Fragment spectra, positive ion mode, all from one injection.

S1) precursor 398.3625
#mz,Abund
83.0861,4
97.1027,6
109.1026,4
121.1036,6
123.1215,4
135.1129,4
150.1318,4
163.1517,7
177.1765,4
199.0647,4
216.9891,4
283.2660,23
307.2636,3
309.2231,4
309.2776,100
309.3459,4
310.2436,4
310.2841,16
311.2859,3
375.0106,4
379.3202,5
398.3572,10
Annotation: Ion formula C24H48NO3+; adduct and structure open. This scan alone may not settle the call. (p = 0.91). RT = 382 s.
Assigned peaks: 309.2776 C20H37O2+ (loss of C4H11NO)

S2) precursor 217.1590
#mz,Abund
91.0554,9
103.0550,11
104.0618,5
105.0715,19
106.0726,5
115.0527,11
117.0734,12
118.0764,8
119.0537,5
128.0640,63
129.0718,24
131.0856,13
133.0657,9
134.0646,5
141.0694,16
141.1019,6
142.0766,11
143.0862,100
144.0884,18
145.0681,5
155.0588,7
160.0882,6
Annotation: Ion formula C15H21O+; adduct and structure open. This scan alone may not settle the call. Much of the strong signal is not assigned to this ion. RT = 390 s

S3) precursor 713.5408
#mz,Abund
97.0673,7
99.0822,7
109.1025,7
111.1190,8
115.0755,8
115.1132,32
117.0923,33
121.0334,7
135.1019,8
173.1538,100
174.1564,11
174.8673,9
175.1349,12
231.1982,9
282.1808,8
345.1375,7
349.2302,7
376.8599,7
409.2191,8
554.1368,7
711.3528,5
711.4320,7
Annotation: Ion formula probably C37H77O12+. (p = 0.86). RT = 419 s.
Assigned peaks: 115.0755 C6H11O2+; 135.1019 C6H15O3+; 345.1375 C12H25O11+
Chance of each structure for C37H76O12 [M+H]+: CCCCOCC(C)OCC(C)OCC(C)OCC(C)OCC(C)OCC(C)OCC(C)OCC(C)OCC(C)OCC(C)OCC(C)O (0.16); CCCCOC(C)COC(C)COC(C)COC(C)COC(C)COC(C)COC(C)COC(C)COC(C)COC(C)COC(C)CO (0.15); not listed (0.69)

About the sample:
Organism or sample type: Homo sapiens
MS platform: maXis
Study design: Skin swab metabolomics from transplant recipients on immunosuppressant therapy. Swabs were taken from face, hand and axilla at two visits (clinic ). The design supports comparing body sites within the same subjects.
Run details: extract: methanol 100%; side: Left; clinical group: transplant recipients, chronic illness; time: clinic visit; method: reverse phase C18, ESI positive, maXis Impact HD; material: axilla skin swab; treatment: immunosuppressant therapy after organ transplant
Dataset: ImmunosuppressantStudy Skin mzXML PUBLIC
